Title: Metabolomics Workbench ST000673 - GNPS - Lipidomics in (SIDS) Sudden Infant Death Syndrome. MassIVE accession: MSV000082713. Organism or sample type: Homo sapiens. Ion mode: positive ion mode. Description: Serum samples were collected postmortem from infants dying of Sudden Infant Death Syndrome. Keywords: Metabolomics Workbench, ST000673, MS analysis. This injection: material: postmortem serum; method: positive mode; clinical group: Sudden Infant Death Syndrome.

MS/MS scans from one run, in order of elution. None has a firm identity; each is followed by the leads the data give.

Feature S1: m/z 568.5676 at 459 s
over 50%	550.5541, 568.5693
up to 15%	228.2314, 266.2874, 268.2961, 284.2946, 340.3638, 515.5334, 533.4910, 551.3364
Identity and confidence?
Tentative formulas, best first: C36H74NO3+ (score 0.90, explains 43%). The first would be C36H73NO3 as [M+H]+. Under C36H74NO3+: fragments: 550.5541 C36H72NO2+, 284.2946 C18H38NO+. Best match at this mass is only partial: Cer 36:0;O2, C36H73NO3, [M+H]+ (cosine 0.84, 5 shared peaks).

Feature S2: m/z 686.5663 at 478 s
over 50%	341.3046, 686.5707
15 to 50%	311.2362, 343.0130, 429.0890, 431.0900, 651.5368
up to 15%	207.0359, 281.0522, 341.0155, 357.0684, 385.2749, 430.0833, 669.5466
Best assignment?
Ion C43H76NO5+, likely [M+NH4]+ of C43H72O5; structure open. Class: Glycerolipids. A better scan would help confirm this. Estimated probability 0.82.
Peaks:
  311.2362 C22H31O+
  341.3046 C21H41O3+
  385.2749 C25H37O3+
  651.5368 C43H71O4+ loss of H2O + NH3
  669.5466 C43H73O5+ loss of NH3
  686.5707 C43H76NO5+ precursor

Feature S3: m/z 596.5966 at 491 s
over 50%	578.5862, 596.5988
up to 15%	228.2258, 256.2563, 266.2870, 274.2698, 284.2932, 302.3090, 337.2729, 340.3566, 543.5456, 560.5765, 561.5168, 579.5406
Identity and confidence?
A weak lead: Cer 38:0;O2, C38H77NO3, [M+H]+. A better scan would help confirm this. Estimated probability 0.67.
Peaks:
  340.3566 C22H46NO+
  578.5862 C38H76NO2+ loss of H2O
  596.5988 C38H78NO3+ precursor

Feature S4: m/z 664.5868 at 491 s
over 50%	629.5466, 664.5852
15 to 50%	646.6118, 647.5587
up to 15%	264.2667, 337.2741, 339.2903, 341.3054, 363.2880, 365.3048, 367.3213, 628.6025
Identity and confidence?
The ion is C41H78NO5+.

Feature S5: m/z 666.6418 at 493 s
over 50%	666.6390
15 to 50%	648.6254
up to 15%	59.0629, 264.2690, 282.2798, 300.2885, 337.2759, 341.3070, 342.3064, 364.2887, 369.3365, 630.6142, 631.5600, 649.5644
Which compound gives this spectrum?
Ion formula probably C42H84NO4+. A better scan would help confirm this.

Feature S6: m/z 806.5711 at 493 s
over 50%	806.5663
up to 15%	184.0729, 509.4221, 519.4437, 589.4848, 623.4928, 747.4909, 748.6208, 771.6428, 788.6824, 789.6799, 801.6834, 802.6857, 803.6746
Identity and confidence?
Ion C46H81NO8P+, likely [M+H]+ of C46H80NO8P; structure open. Class: Glycerophospholipids. Estimated probability 0.76.
Peaks:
  184.0729 C5H15NO4P+
  509.4221 C31H57O5+
  519.4437 C33H59O4+
  589.4848 C37H65O5+
  806.5663 C46H81NO8P+ precursor

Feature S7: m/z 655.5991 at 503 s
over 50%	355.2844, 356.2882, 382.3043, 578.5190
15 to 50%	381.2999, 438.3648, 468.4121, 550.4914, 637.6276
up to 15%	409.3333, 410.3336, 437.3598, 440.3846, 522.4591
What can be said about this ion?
The ion is C39H79N2O5+. Another ion of the same compound would help confirm this.

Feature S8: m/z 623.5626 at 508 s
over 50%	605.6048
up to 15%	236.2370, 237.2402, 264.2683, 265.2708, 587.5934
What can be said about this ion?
The ion is C39H75O5+. Some main peaks are unassigned, so the spectrum may be mixed.
